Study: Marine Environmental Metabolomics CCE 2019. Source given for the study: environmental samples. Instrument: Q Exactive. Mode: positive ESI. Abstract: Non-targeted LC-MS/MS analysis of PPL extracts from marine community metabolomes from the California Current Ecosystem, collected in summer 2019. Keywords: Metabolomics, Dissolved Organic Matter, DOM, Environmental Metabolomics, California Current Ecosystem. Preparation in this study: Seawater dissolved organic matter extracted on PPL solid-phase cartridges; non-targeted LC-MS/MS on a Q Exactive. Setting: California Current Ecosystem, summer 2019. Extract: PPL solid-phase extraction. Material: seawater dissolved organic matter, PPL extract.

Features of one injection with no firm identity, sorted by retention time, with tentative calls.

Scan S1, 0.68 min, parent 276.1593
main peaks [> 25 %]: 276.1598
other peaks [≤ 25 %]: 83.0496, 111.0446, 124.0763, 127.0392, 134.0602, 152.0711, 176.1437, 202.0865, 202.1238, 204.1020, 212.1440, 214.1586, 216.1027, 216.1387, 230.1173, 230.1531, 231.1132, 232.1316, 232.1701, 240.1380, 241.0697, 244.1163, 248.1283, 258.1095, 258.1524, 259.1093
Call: Composition C16H22NO3+; not identified further.

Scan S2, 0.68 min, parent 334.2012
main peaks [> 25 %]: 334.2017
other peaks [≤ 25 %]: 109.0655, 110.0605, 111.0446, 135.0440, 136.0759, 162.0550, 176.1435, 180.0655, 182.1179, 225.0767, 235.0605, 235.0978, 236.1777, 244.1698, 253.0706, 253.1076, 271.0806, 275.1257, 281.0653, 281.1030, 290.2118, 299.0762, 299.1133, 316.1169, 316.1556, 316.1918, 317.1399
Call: Best ion formula, uncertain: C19H28NO4+.
Peak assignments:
  334.2017: C19H28NO4+ precursor
  316.1918: C19H26NO3+ (H2O lost)
  290.2118: C18H28NO2+ (CO2 lost)
  244.1698: C16H22NO+ (C3H6O3 lost)
  236.1777: C15H24O2+•
  235.0978: C13H15O4+ (C6H13N lost)
  182.1179: C10H16NO2+
  180.0655: C9H10NO3+
  176.1435: C12H18N+
  162.0550: C9H8NO2+
  136.0759: C8H10NO+
  135.0440: C8H7O2+
  111.0446: C6H7O2+
  110.0605: C6H8NO+
  109.0655: C7H9O+

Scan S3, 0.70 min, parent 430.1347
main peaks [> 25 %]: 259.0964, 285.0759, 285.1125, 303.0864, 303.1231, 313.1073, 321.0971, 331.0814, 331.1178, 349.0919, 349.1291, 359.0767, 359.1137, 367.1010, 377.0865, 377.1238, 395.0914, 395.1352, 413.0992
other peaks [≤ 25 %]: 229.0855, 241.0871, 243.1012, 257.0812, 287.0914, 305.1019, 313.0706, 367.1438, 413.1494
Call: Ion C18H24NO11+, likely [M+NH4]+ of C18H20O11; structure open.

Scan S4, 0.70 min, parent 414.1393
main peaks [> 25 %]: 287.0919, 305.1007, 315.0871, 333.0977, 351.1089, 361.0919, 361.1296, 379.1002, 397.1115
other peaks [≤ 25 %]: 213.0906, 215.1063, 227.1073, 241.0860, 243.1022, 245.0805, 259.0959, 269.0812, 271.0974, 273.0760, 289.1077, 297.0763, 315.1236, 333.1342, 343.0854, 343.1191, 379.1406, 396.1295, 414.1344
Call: Ion C18H24NO10+, likely [M+NH4]+ of C18H20O10; structure open.
Peak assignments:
  396.1295: C18H22NO9+ (H2O lost)
  361.0919: C18H17O8+ (2 H2O + NH3 lost)
  351.1089: C17H19O8+ (CH5NO2 lost)
  333.0977: C17H17O7+ (CH7NO3 lost)
  315.0871: C17H15O6+ (CH9NO4 lost)
  297.0763: C17H13O5+
  289.1077: C16H17O5+
  287.0919: C16H15O5+
  273.0760: C15H13O5+
  271.0974: C16H15O4+
  269.0812: C16H13O4+
  243.1022: C15H15O3+
  241.0860: C15H13O3+
  227.1073: C15H15O2+

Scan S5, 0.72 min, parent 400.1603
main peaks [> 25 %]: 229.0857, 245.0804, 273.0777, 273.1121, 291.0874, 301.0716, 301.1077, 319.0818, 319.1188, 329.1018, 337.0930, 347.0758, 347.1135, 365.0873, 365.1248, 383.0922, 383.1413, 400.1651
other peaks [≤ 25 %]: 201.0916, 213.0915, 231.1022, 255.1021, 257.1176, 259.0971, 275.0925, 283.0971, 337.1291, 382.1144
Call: Ion C18H26NO9+, likely [M+NH4]+ of C18H22O9; structure open.
Peak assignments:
  400.1651: C18H26NO9+ precursor
  365.1248: C18H21O8+ (H2O + NH3 lost)
  347.1135: C18H19O7+ (2 H2O + NH3 lost)
  337.1291: C17H21O7+ (CH5NO2 lost)
  337.0930: C16H17O8+ (C2H9NO lost)
  319.1188: C17H19O6+ (CH7NO3 lost)
  319.0818: C16H15O7+ (C2H11NO2 lost)
  301.1077: C17H17O5+ (CH9NO4 lost)
  301.0716: C16H13O6+ (C2H13NO3 lost)
  291.0874: C15H15O6+
  283.0971: C17H15O4+
  275.0925: C15H15O5+
  273.0777: C15H13O5+
  259.0971: C15H15O4+
  257.1176: C16H17O3+
  255.1021: C16H15O3+
  231.1022: C14H15O3+
  213.0915: C14H13O2+
  201.0916: C13H13O2+

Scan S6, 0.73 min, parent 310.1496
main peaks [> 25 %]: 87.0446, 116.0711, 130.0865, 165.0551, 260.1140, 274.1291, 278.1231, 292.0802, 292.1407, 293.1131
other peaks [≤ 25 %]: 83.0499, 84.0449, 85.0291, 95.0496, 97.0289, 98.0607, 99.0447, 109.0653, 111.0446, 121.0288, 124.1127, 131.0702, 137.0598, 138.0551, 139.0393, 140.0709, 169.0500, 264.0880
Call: Ion C12H24NO8+, likely [M+H]+ of C12H23NO8; structure open.
Peak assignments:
  292.1407: C12H22NO7+ (H2O lost)
  274.1291: C12H20NO6+ (2 H2O lost)
  260.1140: C11H18NO6+ (CH6O2 lost)
  169.0500: C8H9O4+
  165.0551: C9H9O3+
  140.0709: C7H10NO2+
  139.0393: C7H7O3+
  138.0551: C7H8NO2+
  137.0598: C8H9O2+
  131.0702: C6H11O3+
  130.0865: C6H12NO2+
  124.1127: C8H14N+
  121.0288: C7H5O2+
  116.0711: C5H10NO2+
  111.0446: C6H7O2+
  109.0653: C7H9O+
  99.0447: C5H7O2+
  98.0607: C5H8NO+
  97.0289: C5H5O2+
  95.0496: C6H7O+
  87.0446: C4H7O2+
  85.0291: C4H5O2+
  84.0449: C4H6NO+
  83.0499: C5H7O+

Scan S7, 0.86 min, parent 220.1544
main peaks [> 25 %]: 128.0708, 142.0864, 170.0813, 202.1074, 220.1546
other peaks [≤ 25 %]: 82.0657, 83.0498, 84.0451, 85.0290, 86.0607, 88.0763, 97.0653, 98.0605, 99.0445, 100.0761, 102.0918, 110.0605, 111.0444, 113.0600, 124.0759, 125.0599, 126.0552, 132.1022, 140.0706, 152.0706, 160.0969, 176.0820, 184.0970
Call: Ion C10H22NO4+, likely [M+H]+ of C10H21NO4; structure open.
Peak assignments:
  220.1546: C10H22NO4+ precursor
  160.0969: C7H14NO3+ (C3H8O lost)
  142.0864: C7H12NO2+ (C3H10O2 lost)
  140.0706: C7H10NO2+ (C3H12O2 lost)
  132.1022: C6H14NO2+ (C4H8O2 lost)
  125.0599: C7H9O2+ (C3H13NO2 lost)
  124.0759: C7H10NO+ (C3H12O3 lost)
  113.0600: C6H9O2+
  111.0444: C6H7O2+
  110.0605: C6H8NO+
  102.0918: C5H12NO+
  100.0761: C5H10NO+
  99.0445: C5H7O2+
  98.0605: C5H8NO+
  97.0653: C6H9O+
  88.0763: C4H10NO+
  86.0607: C4H8NO+
  85.0290: C4H5O2+
  84.0451: C4H6NO+
  83.0498: C5H7O+
  82.0657: C5H8N+

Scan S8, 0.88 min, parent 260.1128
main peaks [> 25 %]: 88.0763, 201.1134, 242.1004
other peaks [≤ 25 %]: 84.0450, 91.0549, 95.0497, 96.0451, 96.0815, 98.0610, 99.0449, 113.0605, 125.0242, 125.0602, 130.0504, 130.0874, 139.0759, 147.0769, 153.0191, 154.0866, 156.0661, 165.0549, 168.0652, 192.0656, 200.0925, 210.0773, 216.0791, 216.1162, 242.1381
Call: Best ion formula, uncertain: C11H18NO6+.
Peak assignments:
  210.0773: C10H12NO4+ (CH6O2 lost)
  201.1134: C10H17O4+ (CHNO2 lost)
  200.0925: C9H14NO4+ (C2H4O2 lost)
  192.0656: C10H10NO3+ (CH8O3 lost)
  168.0652: C8H10NO3+ (C3H8O3 lost)
  165.0549: C9H9O3+ (C2H9NO3 lost)
  156.0661: C7H10NO3+
  154.0866: C8H12NO2+
  139.0759: C8H11O2+
  130.0874: C6H12NO2+
  130.0504: C5H8NO3+
  125.0602: C7H9O2+
  125.0242: C6H5O3+
  113.0605: C6H9O2+
  99.0449: C5H7O2+
  98.0610: C5H8NO+
  96.0815: C6H10N+
  96.0451: C5H6NO+
  95.0497: C6H7O+
  91.0549: C7H7+
  88.0763: C4H10NO+
  84.0450: C4H6NO+

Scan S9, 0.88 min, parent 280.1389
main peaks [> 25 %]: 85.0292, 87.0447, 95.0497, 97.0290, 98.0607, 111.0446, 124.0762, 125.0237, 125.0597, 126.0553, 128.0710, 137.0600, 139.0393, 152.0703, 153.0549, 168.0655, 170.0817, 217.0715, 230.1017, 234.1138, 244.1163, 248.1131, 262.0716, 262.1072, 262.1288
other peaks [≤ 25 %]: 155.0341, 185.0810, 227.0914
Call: Ion C11H22NO7+, likely [M+H]+ of C11H21NO7; structure open.
Peak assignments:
  262.1288: C11H20NO6+ (H2O lost)
  248.1131: C10H18NO6+ (CH4O lost)
  227.0914: C11H15O5+ (2 H2O + NH3 lost)
  217.0715: C9H13O6+ (C2H9NO lost)
  185.0810: C9H13O4+ (C2H9NO3 lost)
  170.0817: C8H12NO3+
  168.0655: C8H10NO3+
  153.0549: C8H9O3+
  152.0703: C8H10NO2+
  139.0393: C7H7O3+
  137.0600: C8H9O2+
  128.0710: C6H10NO2+
  126.0553: C6H8NO2+
  125.0597: C7H9O2+
  125.0237: C6H5O3+
  124.0762: C7H10NO+
  111.0446: C6H7O2+
  98.0607: C5H8NO+
  97.0290: C5H5O2+
  95.0497: C6H7O+
  87.0447: C4H7O2+
  85.0292: C4H5O2+

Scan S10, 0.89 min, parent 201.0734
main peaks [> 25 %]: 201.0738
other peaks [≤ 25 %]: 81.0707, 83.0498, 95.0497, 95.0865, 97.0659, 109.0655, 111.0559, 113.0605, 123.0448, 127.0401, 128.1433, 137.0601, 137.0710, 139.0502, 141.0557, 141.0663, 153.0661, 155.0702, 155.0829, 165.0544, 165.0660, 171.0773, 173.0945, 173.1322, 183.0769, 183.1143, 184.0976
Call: Best ion formula, uncertain: C7H14NaO5+. This scan alone may not settle the call.

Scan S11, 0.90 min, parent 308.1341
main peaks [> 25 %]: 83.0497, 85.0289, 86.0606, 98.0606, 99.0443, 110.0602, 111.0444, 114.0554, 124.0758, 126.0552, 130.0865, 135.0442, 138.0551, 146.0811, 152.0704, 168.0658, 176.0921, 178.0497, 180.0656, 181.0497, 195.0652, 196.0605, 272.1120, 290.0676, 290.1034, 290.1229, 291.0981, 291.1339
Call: Ion C12H22NO8+, likely [M+H]+ of C12H21NO8; structure open.
Peak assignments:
  196.0605: C9H10NO4+
  195.0652: C10H11O4+
  181.0497: C9H9O4+
  180.0656: C9H10NO3+
  178.0497: C9H8NO3+
  176.0921: C7H14NO4+
  168.0658: C8H10NO3+
  152.0704: C8H10NO2+
  146.0811: C6H12NO3+
  138.0551: C7H8NO2+
  135.0442: C8H7O2+
  130.0865: C6H12NO2+
  126.0552: C6H8NO2+
  124.0758: C7H10NO+
  114.0554: C5H8NO2+
  111.0444: C6H7O2+
  110.0602: C6H8NO+
  99.0443: C5H7O2+
  98.0606: C5H8NO+
  86.0606: C4H8NO+
  85.0289: C4H5O2+
  83.0497: C5H7O+
Candidates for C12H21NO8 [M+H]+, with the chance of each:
  COC(=O)C1(O)CC(O)C(NC(C)=O)C(CC(O)CO)O1: 8%
  COC(=O)C1(O)CC(O)C(NC(C)=O)C(C(O)C(C)O)O1: 6%
  none of these: 86%

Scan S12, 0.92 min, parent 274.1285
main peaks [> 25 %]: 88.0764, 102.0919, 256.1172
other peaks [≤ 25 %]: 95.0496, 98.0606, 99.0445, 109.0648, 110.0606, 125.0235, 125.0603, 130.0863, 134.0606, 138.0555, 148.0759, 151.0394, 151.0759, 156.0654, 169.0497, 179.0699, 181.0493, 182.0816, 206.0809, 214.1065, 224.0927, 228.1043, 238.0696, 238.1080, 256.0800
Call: Ion C12H20NO6+, likely [M+H]+ of C12H19NO6; structure open.
Peak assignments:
  238.1080: C12H16NO4+ (2 H2O lost)
  224.0927: C11H14NO4+ (CH6O2 lost)
  182.0816: C9H12NO3+ (C3H8O3 lost)
  181.0493: C9H9O4+ (C3H11NO2 lost)
  169.0497: C8H9O4+
  156.0654: C7H10NO3+
  151.0759: C9H11O2+
  148.0759: C9H10NO+
  138.0555: C7H8NO2+
  134.0606: C8H8NO+
  130.0863: C6H12NO2+
  125.0603: C7H9O2+
  125.0235: C6H5O3+
  110.0606: C6H8NO+
  109.0648: C7H9O+
  102.0919: C5H12NO+
  99.0445: C5H7O2+
  98.0606: C5H8NO+
  95.0496: C6H7O+
  88.0764: C4H10NO+

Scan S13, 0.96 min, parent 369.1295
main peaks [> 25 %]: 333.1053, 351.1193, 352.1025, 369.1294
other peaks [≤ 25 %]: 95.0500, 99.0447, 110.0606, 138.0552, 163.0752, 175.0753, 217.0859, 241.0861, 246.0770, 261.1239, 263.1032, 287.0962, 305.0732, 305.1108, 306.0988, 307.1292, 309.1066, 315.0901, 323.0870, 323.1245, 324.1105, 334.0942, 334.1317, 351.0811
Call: Best ion formula, uncertain: C16H21N2O8+. This scan alone may not settle the call.
Peak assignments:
  369.1294: C16H21N2O8+ precursor
  351.1193: C16H19N2O7+ (H2O lost)
  334.0942: C16H16NO7+ (H2O + NH3 lost)
  323.1245: C15H19N2O6+ (CH2O2 lost)
  307.1292: C15H19N2O5+ (CH2O3 lost)
  306.0988: C15H16NO6+ (CH5NO2 lost)
  305.1108: C12H19NO8+•
  263.1032: C13H15N2O4+
  261.1239: C14H17N2O3+
  246.0770: C13H12NO4+
  241.0861: C15H13O3+
  217.0859: C13H13O3+
  175.0753: C11H11O2+
  163.0752: C10H11O2+
  138.0552: C7H8NO2+
  110.0606: C6H8NO+
  99.0447: C5H7O2+
  95.0500: C6H7O+

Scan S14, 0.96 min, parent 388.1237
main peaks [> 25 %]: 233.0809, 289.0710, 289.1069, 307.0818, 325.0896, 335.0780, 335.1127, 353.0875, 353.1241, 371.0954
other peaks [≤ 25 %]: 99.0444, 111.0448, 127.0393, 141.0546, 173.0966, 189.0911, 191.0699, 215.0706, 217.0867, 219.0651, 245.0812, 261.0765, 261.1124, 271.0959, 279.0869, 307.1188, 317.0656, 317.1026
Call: Ion C16H22NO10+, likely [M+NH4]+ of C16H18O10; structure open.
Peak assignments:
  353.0875: C16H17O9+ (H2O + NH3 lost)
  335.0780: C16H15O8+ (2 H2O + NH3 lost)
  307.0818: C15H15O7+ (CH7NO3 lost)
  289.0710: C15H13O6+ (CH9NO4 lost)
  279.0869: C14H15O6+
  261.1124: C15H17O4+
  261.0765: C14H13O5+
  245.0812: C14H13O4+
  233.0809: C13H13O4+
  219.0651: C12H11O4+
  217.0867: C13H13O3+
  215.0706: C13H11O3+
  189.0911: C12H13O2+
  141.0546: C7H9O3+
  127.0393: C6H7O3+
  111.0448: C6H7O2+
  99.0444: C5H7O2+

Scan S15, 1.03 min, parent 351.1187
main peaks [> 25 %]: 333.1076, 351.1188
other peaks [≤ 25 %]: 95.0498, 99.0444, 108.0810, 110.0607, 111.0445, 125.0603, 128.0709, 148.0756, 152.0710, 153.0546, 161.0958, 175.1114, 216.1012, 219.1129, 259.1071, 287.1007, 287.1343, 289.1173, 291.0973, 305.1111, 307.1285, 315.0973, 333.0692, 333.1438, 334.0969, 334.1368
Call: Best ion formula, uncertain: C16H19N2O7+. This scan alone may not settle the call.
